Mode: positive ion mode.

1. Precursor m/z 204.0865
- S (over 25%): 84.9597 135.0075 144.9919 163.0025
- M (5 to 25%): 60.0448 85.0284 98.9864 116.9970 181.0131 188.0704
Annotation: Tentative composition C8H14NO5+. Much of the strong signal is not assigned to this ion. RT 1.2 min.

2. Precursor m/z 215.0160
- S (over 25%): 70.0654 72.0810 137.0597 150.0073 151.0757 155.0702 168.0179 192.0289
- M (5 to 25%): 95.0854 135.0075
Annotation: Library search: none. Formula: undetermined. RT 1.3 min.

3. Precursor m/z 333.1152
- S (over 25%): 275.1097 [C10H20NaO7+ (loss of C2H2O2)] 333.1154 [C12H22NaO9+ (precursor)]
- M (5 to 25%): 105.0336 [C7H5O+] 149.0597 [C9H9O2+] 156.1020 173.0925 241.1041 [C10H18NaO5+ (loss of C2H4O4)] 273.1002
- W (up to 5%): 156.0421 [C7H8O4+•] 245.1054
Annotation: Tentative composition C12H22NaO9+. RT 1.4 min.

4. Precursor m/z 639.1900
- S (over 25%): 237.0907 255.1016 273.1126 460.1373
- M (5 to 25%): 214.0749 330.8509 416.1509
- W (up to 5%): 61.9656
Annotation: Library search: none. Formula candidates: C23H36N4O15P+ (score 0.09, explains 88%). RT 1.5 min.

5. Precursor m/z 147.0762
- S (over 25%): 84.0444 [C4H6NO+ (loss of CH5NO2)] 86.0601 [C4H8NO+ (loss of CH3NO2)] 130.0498 [C5H8NO3+ (loss of NH3)]
- M (5 to 25%): 100.0756 101.0709 [C4H9N2O+ (loss of CH2O2)]
- W (up to 5%): 83.0492 102.0548 [C4H8NO2+ (loss of CH3NO)] 147.0750 [C5H11N2O3+ (precursor)]
Annotation: Likely Glutamine, NC(=O)CCC(N)C(=O)O (C5H10N2O3, [M+H]+). RT 1.5 min.
Ranked candidates for C5H10N2O3 [M+H]+: Glutamine, NC(=O)CCC(N)C(=O)O 0.87; other 0.13

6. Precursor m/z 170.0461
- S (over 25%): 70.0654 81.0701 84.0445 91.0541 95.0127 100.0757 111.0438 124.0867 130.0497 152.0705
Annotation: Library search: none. Formula: undetermined. Fragments with one fitting formula: 130.0497 C5H8NO3+, 95.0127 C5H3O2+, 91.0541 C7H7+, 84.0445 C4H6NO+. Commonly read as 91.0541 (benzyl or tropylium), 84.0445 (glutamate or glutamine fragment), though other structures fit. RT 1.7 min.

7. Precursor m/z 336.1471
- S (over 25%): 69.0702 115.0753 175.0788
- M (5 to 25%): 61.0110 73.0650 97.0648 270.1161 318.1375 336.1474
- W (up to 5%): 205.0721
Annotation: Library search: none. Formula candidates: C14H26NO6S+ (score 0.58, explains 88%). If right, neutral C14H25NO6S, [M+H]+. Assuming C14H26NO6S+: main product ions: 318.1375 C14H24NO5S+, 270.1161 C13H20NO3S+, 175.0788 C8H15O2S+, 115.0753 C6H11O2+, 97.0648 C6H9O+, 73.0650 C4H9O+, 69.0702 C5H9+, 61.0110 C2H5S+. RT 1.9 min.

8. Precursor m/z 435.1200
- S (over 25%): 61.0401 142.0473 [C4H9NNaO3+] 158.0440 290.0856 316.0636 [C11H11N5NaO5+]
- M (5 to 25%): 131.0470 [C7H8NaO+] 136.0616 [C5H6N5+ protonated adenine] 168.0266 [C5H7NNaO4+] 303.0822 435.1214 [C15H20N6NaO8+ (precursor)]
Annotation: Likely N6-Threonylcarbamoyladenosine, CC(O)C(NC(=O)Nc1ncnc2c1ncn2C1OC(CO)C(O)C1O)C(=O)O (C15H20N6O8, [M+Na]+). RT 1.9 min.
Ranked candidates for C15H20N6O8 [M+Na]+: N6-Threonylcarbamoyladenosine, CC(O)C(NC(=O)Nc1ncnc2c1ncn2C1OC(CO)C(O)C1O)C(=O)O 0.75; other 0.25

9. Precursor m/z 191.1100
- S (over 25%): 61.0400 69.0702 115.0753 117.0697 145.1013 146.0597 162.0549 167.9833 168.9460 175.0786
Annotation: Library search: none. Formula: undetermined. Fragments with one fitting formula: 115.0753 C6H11O2+, 69.0702 C5H9+. RT 2.0 min.

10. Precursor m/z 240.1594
- S (over 25%): 61.0400 70.0655 [C4H8N+] 89.0597 105.0334 [C7H5O+] 151.0389 163.0753 [C10H11O2+ (loss of C3H11NO)] 205.1227 [C13H17O2+ (loss of H2O + NH3)]
- M (5 to 25%): 133.0860 159.1174 [C12H15+ (loss of CH7NO3)] 180.0647
Annotation: Tentative composition C13H22NO3+. RT 2.0 min.

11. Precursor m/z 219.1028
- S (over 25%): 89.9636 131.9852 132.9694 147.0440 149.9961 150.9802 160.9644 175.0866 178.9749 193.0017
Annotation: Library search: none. Formula: undetermined. RT 2.1 min.

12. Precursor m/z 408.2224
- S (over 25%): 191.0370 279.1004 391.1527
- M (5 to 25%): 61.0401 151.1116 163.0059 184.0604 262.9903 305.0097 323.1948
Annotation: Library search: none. Formula: undetermined. Fragments with one fitting formula: 151.1116 C10H15O+. RT 2.1 min.

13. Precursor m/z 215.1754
- S (over 25%): 86.0965 [C5H12N+] 142.1226 [C8H16NO+ (loss of C3H7NO)] 159.1492 [C8H19N2O+ (loss of C3H4O)] 215.1753 [C11H23N2O2+ (precursor)]
- M (5 to 25%): 72.0810 [C4H10N+] 86.0600 [C4H8NO+] 128.1069 [C7H14NO+ (loss of C4H9NO)] 145.1335 [C7H17N2O+ (loss of C4H6O)]
Annotation: Likely N-[5-(propanoylamino)pentyl]propanamide, CCC(=O)NCCCCCNC(=O)CC (C11H22N2O2, [M+H]+). RT 2.1 min.
Ranked candidates for C11H22N2O2 [M+H]+: N-[5-(propanoylamino)pentyl]propanamide, CCC(=O)NCCCCCNC(=O)CC 0.74; other 0.26

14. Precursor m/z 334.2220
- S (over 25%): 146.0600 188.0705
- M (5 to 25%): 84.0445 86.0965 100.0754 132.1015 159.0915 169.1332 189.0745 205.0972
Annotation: Tentative composition C16H32NO6+. This ion alone may not settle the call. Much of the strong signal is not assigned to this ion. RT 2.1 min.

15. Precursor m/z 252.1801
- S (over 25%): 105.0334 [C7H5O+]
- M (5 to 25%): 84.0445 [C4H6NO+] 106.0368 130.0500 [C5H8NO3+] 211.1081
- W (up to 5%): 102.0550 [C4H8NO2+]
Annotation: Tentative composition C11H26NO5+. RT 2.1 min.

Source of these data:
Sample origin: Homo sapiens
Acquired on: Q Exactive
Study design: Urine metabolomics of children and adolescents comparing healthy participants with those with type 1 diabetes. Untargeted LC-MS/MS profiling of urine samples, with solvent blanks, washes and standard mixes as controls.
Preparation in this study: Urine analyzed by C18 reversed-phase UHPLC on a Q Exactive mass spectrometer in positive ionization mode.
Method: C18 RP-UHPLC positive mode, Q Exactive
Clinical group: type 1 diabetes
Material: urine
Title: SEED Grants - - Urine
